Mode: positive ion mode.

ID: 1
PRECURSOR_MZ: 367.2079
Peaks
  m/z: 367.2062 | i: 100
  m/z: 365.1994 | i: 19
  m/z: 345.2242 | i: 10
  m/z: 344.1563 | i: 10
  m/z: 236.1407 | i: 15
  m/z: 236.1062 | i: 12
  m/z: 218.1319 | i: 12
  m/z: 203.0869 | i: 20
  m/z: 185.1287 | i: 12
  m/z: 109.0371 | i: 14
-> Best ion formula, uncertain: C18H32NaO6+. This scan alone may not settle the call. RT = 171 s

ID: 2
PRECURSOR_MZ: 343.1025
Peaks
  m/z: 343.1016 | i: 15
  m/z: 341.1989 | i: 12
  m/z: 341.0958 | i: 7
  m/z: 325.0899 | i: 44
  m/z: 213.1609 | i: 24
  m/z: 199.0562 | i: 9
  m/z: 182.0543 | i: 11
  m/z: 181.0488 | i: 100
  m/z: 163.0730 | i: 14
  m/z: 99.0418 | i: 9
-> C15H19O9+; most likely C15H18O9 as [M+H]+. No structure assigned. (p = 0.82). RT = 172 s.
Assigned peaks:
- 181.0488 C9H9O4+
- 325.0899 C15H17O8+
- 343.1016 C15H19O9+ precursor

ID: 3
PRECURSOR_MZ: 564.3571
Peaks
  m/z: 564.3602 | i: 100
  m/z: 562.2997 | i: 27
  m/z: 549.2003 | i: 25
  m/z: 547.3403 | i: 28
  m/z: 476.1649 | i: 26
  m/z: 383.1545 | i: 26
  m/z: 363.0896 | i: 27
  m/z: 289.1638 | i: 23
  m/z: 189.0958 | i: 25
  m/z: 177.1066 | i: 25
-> Best ion formula, uncertain: C24H54NO13+. This scan alone may not settle the call. Much of the strong signal is not assigned to this ion. RT = 172 s

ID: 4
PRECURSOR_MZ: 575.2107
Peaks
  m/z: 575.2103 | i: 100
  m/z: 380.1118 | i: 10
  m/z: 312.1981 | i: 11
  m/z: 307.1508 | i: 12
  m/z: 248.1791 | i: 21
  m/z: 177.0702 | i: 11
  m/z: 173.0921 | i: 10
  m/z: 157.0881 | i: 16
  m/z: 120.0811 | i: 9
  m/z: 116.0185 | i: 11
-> By mass alone: 120.0811 C8H10N+. RT = 172 s

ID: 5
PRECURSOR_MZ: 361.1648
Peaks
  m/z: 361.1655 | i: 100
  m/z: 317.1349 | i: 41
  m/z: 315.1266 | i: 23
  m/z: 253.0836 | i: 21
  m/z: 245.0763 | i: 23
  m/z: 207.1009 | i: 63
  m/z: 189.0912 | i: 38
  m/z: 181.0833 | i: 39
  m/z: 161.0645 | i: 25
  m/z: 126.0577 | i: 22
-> Best ion formula, uncertain: C20H25O6+. This scan alone may not settle the call. Much of the strong signal is not assigned to this ion. RT = 174 s

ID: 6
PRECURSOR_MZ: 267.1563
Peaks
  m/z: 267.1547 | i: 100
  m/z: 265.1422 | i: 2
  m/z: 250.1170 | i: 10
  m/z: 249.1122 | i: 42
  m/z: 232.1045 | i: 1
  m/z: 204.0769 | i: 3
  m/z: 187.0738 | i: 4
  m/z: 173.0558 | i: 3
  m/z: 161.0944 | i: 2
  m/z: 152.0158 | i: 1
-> The ion is C13H24NaO4+. RT = 174 s

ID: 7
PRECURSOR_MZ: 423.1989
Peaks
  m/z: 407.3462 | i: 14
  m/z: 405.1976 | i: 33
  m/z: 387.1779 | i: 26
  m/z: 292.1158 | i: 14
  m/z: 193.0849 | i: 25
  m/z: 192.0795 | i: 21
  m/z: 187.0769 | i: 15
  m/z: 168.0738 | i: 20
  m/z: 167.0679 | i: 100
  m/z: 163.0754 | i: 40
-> C22H31O8+; most likely C22H30O8 as [M+H]+. No structure assigned. Much of the strong signal is not assigned to this ion. RT = 178 s

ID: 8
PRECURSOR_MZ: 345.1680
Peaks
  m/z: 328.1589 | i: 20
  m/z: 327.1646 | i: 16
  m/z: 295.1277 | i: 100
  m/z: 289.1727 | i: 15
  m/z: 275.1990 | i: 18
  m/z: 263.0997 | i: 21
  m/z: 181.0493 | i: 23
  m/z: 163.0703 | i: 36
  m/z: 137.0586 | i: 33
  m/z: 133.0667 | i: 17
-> C20H25O5+; most likely C20H24O5 as [M+H]+. No structure assigned. Much of the strong signal is not assigned to this ion. RT = 178 s

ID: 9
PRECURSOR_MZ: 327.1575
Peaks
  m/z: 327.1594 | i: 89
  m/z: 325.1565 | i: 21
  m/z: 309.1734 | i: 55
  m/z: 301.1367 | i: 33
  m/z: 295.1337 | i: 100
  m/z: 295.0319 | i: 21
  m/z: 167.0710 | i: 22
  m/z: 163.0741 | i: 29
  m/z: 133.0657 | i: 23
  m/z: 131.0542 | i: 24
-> Best ion formula, uncertain: C20H23O4+. RT = 178 s

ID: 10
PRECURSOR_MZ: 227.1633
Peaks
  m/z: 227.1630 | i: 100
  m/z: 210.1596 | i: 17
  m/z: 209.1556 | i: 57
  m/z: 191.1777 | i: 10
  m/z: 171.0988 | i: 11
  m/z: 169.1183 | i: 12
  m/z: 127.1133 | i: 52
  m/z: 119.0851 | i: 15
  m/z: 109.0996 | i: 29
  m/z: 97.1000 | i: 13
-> C13H23O3+; most likely C13H22O3 as [M+H]+. No structure assigned. RT = 179 s

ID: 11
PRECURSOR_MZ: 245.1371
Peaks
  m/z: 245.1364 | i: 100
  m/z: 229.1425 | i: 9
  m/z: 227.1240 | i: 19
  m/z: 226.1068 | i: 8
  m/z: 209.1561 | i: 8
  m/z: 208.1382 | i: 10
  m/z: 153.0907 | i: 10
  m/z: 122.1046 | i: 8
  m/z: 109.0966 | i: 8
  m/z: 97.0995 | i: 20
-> Best ion formula, uncertain: C12H21O5+. RT = 179 s

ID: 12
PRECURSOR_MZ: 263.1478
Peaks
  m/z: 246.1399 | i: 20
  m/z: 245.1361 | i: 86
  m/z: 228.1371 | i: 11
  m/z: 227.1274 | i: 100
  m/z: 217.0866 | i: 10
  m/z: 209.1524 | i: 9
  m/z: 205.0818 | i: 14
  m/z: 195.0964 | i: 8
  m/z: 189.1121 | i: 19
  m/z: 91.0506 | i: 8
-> C12H23O6+; most likely C12H22O6 as [M+H]+. No structure assigned. Likely class: Hydroxy acids and derivatives. This scan alone may not settle the call. (p = 0.93). RT = 179 s.
Assigned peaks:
- 189.1121 C9H17O4+
- 227.1274 C12H19O4+
- 245.1361 C12H21O5+

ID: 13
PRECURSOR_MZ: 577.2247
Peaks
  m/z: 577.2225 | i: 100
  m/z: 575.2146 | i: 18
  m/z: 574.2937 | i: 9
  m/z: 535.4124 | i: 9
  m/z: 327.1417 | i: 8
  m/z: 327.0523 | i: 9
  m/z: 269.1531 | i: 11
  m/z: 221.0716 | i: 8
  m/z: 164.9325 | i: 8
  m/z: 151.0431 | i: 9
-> Best ion formula, uncertain: C27H38NaO12+. This scan alone may not settle the call. RT = 182 s

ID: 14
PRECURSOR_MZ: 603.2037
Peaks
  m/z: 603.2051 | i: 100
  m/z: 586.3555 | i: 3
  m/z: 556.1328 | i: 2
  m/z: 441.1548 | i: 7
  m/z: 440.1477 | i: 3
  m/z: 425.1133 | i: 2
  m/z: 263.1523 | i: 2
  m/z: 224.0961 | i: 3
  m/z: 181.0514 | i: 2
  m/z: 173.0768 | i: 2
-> Best ion formula, uncertain: C28H36NaO13+. This scan alone may not settle the call. RT = 183 s

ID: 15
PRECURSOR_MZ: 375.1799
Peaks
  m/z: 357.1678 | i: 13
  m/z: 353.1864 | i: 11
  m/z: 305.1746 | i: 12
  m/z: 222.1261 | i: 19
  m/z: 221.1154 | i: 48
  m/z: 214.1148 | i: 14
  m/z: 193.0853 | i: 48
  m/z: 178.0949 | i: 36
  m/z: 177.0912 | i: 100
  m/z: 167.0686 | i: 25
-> C21H27O6+; most likely C21H26O6 as [M+H]+. No structure assigned. (p = 0.87). RT = 183 s.
Ranked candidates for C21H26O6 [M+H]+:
- Hexahydrocurcumin, COc1cc(CCC(=O)CC(O)CCc2ccc(O)c(OC)c2)ccc1O: 0.25
- CC=C(C)C(=O)OCC(=CC)C(=O)OCC=Cc1ccc(OC)c(OC)c1: 0.10
- COCOc1cc(OC)cc(OC)c1CC=Cc1ccc(OC)c(OC)c1: 0.03
- not listed: 0.62
Assigned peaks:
- 177.0912 C11H13O2+
- 193.0853 C11H13O3+
- 221.1154 C13H17O3+
- 305.1746 C18H25O4+
- 357.1678 C21H25O5+

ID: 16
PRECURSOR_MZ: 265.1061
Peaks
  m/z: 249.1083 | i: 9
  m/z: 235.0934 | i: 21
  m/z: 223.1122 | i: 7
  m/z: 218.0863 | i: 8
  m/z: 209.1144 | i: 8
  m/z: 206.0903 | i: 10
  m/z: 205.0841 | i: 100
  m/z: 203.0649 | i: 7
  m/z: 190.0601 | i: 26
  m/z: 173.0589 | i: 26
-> Best ion formula, uncertain: C14H17O5+. This scan alone may not settle the call. (p = 0.86). RT = 184 s.
Assigned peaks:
- 173.0589 C11H9O2+
- 205.0841 C12H13O3+

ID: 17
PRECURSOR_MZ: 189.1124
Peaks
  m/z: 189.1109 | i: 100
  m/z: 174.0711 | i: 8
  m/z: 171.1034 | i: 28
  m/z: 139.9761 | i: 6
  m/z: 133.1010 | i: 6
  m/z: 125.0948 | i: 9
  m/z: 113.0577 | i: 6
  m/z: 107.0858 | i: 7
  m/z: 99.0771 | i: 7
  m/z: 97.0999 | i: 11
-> The ion is C9H17O4+. This scan alone may not settle the call. RT = 185 s

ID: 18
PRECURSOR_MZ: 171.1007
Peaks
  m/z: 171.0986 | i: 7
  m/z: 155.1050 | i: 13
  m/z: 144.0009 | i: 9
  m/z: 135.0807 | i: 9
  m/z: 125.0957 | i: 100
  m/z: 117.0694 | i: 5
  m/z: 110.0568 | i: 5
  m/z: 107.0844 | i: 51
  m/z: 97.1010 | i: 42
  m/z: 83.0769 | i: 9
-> The ion is C9H15O3+. This scan alone may not settle the call. (p = 0.95). RT = 186 s.
Assigned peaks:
- 97.1010 C7H13+
- 107.0844 C8H11+
- 117.0694 C9H9+
- 125.0957 C8H13O+
- 135.0807 C9H11O+

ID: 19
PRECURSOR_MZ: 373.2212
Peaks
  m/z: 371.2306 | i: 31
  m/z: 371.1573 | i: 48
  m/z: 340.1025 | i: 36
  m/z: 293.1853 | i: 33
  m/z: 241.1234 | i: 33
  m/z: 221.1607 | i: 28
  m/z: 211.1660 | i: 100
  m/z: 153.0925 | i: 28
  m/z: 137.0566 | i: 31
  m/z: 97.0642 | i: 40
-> The ion is C19H33O7+. This scan alone may not settle the call. Much of the strong signal is not assigned to this ion. RT = 188 s

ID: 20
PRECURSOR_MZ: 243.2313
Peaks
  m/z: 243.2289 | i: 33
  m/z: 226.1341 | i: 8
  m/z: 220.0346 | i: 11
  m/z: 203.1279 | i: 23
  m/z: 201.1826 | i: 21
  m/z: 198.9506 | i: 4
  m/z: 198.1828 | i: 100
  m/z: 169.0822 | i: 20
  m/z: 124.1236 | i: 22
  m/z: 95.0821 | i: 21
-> C15H31O2+; most likely C15H30O2 as [M+H]+. No structure assigned. Much of the strong signal is not assigned to this ion. RT = 189 s

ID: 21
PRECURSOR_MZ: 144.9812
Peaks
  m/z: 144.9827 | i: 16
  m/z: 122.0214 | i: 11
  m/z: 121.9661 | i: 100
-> Best ion formula, uncertain: C2H7ClO3P+. This scan alone may not settle the call. Much of the strong signal is not assigned to this ion. RT = 189 s

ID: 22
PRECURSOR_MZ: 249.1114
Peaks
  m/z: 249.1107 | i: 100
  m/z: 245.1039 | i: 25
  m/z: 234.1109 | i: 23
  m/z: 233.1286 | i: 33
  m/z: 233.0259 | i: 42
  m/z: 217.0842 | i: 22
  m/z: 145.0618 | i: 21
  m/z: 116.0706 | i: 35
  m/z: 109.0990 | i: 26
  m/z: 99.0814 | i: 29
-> Precursor loses CH4O to 217.0842. By mass alone: 116.0706 C5H10NO2+, 99.0814 C6H11O+. RT = 189 s

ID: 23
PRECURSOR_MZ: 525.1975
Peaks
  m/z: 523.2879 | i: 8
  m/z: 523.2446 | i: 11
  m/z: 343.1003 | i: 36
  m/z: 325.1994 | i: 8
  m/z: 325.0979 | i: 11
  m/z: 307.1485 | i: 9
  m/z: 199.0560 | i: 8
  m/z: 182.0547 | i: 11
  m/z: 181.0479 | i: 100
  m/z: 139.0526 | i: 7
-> Best ion formula, uncertain: C25H33O12+. (p = 0.60). RT = 190 s.
Assigned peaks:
- 181.0479 C9H9O4+
- 325.1994 C18H29O5+
- 343.1003 C15H19O9+

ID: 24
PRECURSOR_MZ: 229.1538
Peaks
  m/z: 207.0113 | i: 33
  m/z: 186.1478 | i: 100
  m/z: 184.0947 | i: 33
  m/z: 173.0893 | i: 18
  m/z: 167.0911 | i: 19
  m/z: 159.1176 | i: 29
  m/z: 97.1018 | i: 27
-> Precursor loses HNCO to 186.1478. By mass alone: 97.1018 C7H13+. RT = 192 s

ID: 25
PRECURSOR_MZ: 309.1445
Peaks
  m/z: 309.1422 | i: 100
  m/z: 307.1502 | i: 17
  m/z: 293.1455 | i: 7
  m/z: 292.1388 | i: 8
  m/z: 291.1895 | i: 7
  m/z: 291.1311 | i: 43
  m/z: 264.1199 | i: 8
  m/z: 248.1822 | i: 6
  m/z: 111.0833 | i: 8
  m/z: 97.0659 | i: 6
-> Best ion formula, uncertain: C15H21N2O5+. This scan alone may not settle the call. RT = 193 s

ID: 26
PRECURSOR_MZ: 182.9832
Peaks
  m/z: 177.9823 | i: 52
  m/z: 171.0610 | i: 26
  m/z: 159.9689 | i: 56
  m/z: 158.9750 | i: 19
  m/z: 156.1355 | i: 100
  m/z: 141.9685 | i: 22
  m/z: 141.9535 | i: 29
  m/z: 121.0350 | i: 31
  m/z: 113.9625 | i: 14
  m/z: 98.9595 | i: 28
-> Likely inorganic or metal-containing ion. This scan alone may not settle the call. (p = 0.69). RT = 193 s

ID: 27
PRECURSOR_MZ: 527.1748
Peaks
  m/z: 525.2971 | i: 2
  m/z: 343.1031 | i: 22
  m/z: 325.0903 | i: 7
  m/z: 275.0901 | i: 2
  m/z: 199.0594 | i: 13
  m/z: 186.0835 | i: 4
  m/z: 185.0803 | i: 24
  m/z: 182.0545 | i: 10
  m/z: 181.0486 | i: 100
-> Tentatively COc1cc(C(=O)OCC2OC(Oc3cc(OC)c(OC)c(OC)c3)C(O)C(O)C2O)cc(OC)c1O or a related isomer (C24H30O13, [M+H]+). Likely class: Tannins. (p = 0.53). RT = 194 s.
Ranked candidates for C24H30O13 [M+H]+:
- COc1cc(C(=O)OCC2OC(Oc3cc(OC)c(OC)c(OC)c3)C(O)C(O)C2O)cc(OC)c1O: 0.12
- COc1cc(OC)c(OC2OC(COC(=O)c3cc(OC)c(O)c(OC)c3)C(O)C(O)C2O)c(OC)c1 (in silico): 0.04
- not listed: 0.84
Assigned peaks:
- 181.0486 C9H9O4+
- 185.0803 C9H13O4+
- 199.0594 C9H11O5+
- 325.0903 C15H17O8+
- 343.1031 C15H19O9+

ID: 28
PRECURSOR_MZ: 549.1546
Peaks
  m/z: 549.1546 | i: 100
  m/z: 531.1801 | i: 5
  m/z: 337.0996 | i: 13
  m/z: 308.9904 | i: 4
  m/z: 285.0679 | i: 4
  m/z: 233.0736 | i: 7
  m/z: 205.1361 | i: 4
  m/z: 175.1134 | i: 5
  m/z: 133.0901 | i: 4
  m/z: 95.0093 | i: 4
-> Best ion formula, uncertain: C24H30NaO13+. This scan alone may not settle the call. RT = 195 s

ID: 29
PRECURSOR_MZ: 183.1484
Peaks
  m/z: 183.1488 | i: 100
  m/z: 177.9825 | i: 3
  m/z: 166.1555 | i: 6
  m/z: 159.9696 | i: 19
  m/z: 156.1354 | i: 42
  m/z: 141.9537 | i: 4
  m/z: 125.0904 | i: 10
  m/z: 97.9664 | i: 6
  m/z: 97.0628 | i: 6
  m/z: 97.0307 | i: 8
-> The ion is C10H19N2O+. This scan alone may not settle the call. RT = 196 s

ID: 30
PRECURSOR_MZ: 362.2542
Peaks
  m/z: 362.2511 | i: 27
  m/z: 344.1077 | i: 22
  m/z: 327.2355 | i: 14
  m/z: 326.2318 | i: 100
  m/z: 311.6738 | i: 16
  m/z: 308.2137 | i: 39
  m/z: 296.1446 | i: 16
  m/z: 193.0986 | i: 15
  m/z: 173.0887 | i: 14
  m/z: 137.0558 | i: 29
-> Best ion formula, uncertain: C18H36NO6+. This scan alone may not settle the call. Much of the strong signal is not assigned to this ion. RT = 196 s

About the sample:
Source: Homo sapiens
Mass spectrometer: maXis
Preparation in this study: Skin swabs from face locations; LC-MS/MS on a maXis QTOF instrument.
Material: facial skin swab
Treatment: Colgate facial cleanser
Time: day 14, 84 hours after use
Study: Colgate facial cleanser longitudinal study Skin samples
